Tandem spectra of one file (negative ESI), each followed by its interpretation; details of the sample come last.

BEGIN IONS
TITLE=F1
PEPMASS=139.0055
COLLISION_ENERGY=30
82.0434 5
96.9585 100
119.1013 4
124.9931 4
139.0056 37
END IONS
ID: Reads as inorganic or metal-containing ion. Estimated probability 0.65. Elutes at 7.2 min.

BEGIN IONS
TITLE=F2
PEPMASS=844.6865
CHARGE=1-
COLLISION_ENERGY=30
71.0123 49 C3H3O2-
89.0229 55 C3H5O3-
101.0229 65 C4H5O3-
113.0229 24 C5H5O3-
119.0337 15 C4H7O4-
201.8338 11
203.0705 16 C12H11O3-
250.1532 12
337.3483 19
438.3924 100 C27H52NO3-
682.6349 17
844.6824 65 precursor
END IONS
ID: Likely formula C48H95NO10 ([M-H]-, ion C48H94NO10-). Estimated probability 0.79. Elutes at 7.3 min.

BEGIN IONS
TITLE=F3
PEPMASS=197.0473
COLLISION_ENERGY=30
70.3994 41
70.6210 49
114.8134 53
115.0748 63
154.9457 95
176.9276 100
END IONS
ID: Reads as inorganic or metal-containing ion. This scan alone may not settle the call. Estimated probability 0.78. Elutes at 8.0 min.

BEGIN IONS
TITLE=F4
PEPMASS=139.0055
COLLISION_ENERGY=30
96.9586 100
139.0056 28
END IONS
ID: Reads as inorganic or metal-containing ion. Estimated probability 0.65. Elutes at 8.0 min.

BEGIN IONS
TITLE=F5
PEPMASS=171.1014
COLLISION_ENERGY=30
89.0227 23 C3H5O3-
115.0769 4
127.0746 6 C7H11O2-
127.1117 5 C8H15O-
171.1014 100 precursor
END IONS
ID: Ion formula probably C9H15O3-. This scan alone may not settle the call. Estimated probability 0.84. Elutes at 8.0 min.

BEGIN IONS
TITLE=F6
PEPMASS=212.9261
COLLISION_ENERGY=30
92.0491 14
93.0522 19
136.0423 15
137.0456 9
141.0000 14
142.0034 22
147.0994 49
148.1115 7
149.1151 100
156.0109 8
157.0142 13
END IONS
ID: Unassigned. The spectrum may be mixed. Elutes at 8.1 min.

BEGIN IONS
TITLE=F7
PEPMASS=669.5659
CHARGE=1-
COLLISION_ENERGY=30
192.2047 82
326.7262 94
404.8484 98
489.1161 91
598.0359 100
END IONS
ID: Ion formula probably C40H77O7-. Some main peaks are unassigned, so the spectrum may be mixed. Elutes at 8.2 min.

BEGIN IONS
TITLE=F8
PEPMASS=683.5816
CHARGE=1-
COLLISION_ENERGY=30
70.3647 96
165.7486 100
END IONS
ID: Ion formula probably C41H79O7-. This scan alone may not settle the call. Some main peaks are unassigned, so the spectrum may be mixed. Elutes at 8.2 min.

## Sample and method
Organism or sample type: Homo sapiens
Mass spectrometer: Thermo Q Exactive Plus Orbitrap
Material: jejunum lumen supernatant
Method: CSH, negative mode
Time: time point 11
Sample metadata: factor: Time point 11
Project: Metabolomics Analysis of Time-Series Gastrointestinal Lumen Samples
